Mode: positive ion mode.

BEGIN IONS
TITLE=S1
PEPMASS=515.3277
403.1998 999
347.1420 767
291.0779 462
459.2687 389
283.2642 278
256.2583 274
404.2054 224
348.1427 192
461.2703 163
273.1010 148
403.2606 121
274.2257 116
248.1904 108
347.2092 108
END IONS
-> Tentative composition C31H48O4P+. A better scan would help confirm this. Estimated probability 0.74. Retention time: 9.6 min.
Peak assignments: 403.1998 C23H32O4P+; 347.1420 C19H24O4P+; 291.0779 C15H16O4P+

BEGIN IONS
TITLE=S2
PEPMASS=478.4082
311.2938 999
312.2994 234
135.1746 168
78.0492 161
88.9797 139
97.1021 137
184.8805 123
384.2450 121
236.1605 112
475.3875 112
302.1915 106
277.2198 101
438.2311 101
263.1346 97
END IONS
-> Likely formula C26H52O6 ([M+NH4]+, ion C26H56NO6+). Some main peaks are unassigned, so the spectrum may be mixed. Retention time: 9.7 min.

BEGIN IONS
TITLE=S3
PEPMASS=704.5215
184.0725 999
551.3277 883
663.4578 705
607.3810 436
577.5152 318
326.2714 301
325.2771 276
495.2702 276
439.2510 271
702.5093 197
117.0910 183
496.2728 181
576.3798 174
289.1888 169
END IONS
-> Tentative composition C38H75NO8P+. Retention time: 9.6 min.

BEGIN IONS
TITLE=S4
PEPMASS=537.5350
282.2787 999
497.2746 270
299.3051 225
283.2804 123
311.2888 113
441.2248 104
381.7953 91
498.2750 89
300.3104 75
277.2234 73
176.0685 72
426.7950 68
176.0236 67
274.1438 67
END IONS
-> Tentative composition C34H69N2O2+. Estimated probability 0.59. Retention time: 10.4 min.
Structure candidates for C34H68N2O2 [M+H]+, most likely first: N-[2-(hexadecanoylamino)ethyl]hexadecanamide, CCCCCCCCCCCCCCCC(=O)NCCNC(=O)CCCCCCCCCCCCCCC, p=0.31; 2-hexyl-N-[2-(2-hexyldecanoylamino)ethyl]decanamide, CCCCCCCCC(CCCCCC)C(=O)NCCNC(=O)C(CCCCCC)CCCCCCCC, p=0.03; none of these, p=0.66
Peak assignments: 299.3051 C18H39N2O+; 282.2787 C18H36NO+

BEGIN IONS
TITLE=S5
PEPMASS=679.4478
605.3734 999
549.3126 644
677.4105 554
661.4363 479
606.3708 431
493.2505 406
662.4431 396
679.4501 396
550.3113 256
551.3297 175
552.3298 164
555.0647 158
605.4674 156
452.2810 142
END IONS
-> Losses from the precursor: H2O to 661.4363. Retention time: 10.9 min.

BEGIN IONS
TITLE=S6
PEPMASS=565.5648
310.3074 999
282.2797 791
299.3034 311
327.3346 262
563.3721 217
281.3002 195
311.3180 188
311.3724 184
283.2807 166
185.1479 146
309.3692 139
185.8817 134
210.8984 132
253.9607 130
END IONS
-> Tentative composition C36H73N2O2+. Some main peaks are unassigned, so the spectrum may be mixed. Retention time: 10.8 min.

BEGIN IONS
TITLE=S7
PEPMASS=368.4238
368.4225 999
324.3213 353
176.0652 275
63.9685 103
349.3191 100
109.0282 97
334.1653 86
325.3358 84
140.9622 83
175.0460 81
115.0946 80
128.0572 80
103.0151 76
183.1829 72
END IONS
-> Tentative composition C25H54N+. A better scan would help confirm this. Retention time: 11.3 min.

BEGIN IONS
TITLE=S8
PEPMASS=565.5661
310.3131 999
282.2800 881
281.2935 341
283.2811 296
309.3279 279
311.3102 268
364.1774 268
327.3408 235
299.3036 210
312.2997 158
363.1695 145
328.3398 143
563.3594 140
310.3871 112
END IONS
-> Tentative composition C36H73N2O2+. Retention time: 10.4 min.

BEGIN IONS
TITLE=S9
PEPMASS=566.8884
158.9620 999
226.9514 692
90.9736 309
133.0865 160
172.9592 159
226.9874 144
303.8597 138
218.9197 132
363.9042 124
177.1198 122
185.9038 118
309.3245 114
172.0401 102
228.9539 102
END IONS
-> Likely inorganic or metal-containing ion. A better scan would help confirm this. Estimated probability 0.78. Retention time: 13.2 min.

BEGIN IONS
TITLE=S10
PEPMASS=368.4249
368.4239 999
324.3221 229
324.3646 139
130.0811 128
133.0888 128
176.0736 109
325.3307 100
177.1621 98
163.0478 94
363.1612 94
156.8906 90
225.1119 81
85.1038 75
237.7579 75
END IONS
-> Tentative composition C25H54N+. A better scan would help confirm this. Retention time: 12.9 min.

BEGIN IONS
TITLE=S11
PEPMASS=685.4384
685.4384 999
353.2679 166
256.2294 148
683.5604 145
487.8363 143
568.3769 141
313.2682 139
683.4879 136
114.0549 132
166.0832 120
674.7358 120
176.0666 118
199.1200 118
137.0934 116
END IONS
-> Tentative composition C42H63NaO4P+. This ion alone may not settle the call. Retention time: 12.9 min.

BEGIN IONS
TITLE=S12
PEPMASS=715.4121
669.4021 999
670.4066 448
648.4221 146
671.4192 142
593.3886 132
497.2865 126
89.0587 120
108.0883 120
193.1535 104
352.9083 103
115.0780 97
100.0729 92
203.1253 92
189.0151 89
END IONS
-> Losses from the precursor: CO2 to 671.4192, CH2O2 to 669.4021. Small ions: 89.0587 C4H9O2+. Retention time: 11.1 min.

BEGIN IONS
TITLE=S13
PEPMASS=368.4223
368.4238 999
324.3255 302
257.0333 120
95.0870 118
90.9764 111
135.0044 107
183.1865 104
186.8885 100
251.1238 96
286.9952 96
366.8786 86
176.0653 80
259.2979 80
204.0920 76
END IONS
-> Tentative composition C25H54N+. A better scan would help confirm this. Retention time: 10.8 min.

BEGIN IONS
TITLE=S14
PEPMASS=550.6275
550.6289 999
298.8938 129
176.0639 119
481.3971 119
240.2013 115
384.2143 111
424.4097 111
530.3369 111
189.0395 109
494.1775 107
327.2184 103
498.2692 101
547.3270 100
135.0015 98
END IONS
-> Tentative composition C38H80N+. Some main peaks are unassigned, so the spectrum may be mixed. Retention time: 10.7 min.

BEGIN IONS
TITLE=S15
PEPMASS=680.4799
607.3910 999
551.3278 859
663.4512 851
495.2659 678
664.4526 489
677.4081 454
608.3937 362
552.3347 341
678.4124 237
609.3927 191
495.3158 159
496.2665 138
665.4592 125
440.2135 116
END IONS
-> [M+NH4]+ of C42H63O4P, probably Tris(2,4-di-tert-butylphenyl)phosphate, CC(C)(C)c1ccc(OP(=O)(Oc2ccc(C(C)(C)C)cc2C(C)(C)C)Oc2ccc(C(C)(C)C)cc2C(C)(C)C)c(C(C)(C)C)c1. Estimated probability 0.79. Retention time: 12.9 min.
Structure candidates for C42H63O4P [M+NH4]+, most likely first: Tris(2,4-di-tert-butylphenyl)phosphate, CC(C)(C)c1ccc(OP(=O)(Oc2ccc(C(C)(C)C)cc2C(C)(C)C)Oc2ccc(C(C)(C)C)cc2C(C)(C)C)c(C(C)(C)C)c1, p=0.79; none of these, p=0.21
Peak assignments: 663.4512 C42H64O4P+ (loss of NH3); 607.3910 C38H56O4P+ (loss of C4H11N); 551.3278 C34H48O4P+; 495.2659 C30H40O4P+

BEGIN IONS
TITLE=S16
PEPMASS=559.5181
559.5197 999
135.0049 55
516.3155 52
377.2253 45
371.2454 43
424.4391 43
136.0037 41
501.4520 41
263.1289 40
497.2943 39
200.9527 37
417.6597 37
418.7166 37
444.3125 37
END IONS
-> Tentative composition C34H68N2NaO2+. This ion alone may not settle the call. Retention time: 11.1 min.

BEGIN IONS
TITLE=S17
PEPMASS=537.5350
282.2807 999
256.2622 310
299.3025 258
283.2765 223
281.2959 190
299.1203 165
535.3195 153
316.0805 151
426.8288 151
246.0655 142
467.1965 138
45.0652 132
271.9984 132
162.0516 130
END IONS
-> Likely formula C34H68N2O2 ([M+H]+, ion C34H69N2O2+). Retention time: 11.0 min.

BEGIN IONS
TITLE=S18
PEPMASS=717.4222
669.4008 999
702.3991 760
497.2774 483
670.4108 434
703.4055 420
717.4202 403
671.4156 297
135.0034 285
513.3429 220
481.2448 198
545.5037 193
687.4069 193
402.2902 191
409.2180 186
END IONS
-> Losses from the precursor: CH2O to 687.4069, CH2O2 to 671.4156. Retention time: 10.8 min.

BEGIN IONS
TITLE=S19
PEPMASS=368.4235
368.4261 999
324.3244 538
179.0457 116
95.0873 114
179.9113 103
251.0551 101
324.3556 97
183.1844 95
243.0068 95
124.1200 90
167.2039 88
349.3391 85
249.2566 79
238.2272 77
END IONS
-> Tentative composition C25H54N+. A better scan would help confirm this. Retention time: 11.8 min.

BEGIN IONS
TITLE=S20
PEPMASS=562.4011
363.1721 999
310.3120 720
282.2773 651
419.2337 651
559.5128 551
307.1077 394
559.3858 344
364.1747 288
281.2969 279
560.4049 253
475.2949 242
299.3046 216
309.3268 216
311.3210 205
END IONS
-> Tentative composition C33H57NO4P+. Retention time: 10.4 min.

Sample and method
Organism listed for the study: Homo sapiens
Instrument: maXis
Preparation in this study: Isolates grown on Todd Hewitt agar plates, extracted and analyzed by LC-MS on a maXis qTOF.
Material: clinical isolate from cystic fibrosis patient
Medium: Todd Hewitt agar
Dataset: CF Strains Todd Hewitt Agar
Tags: Cystic fibrosis, bacterial isolates
MassIVE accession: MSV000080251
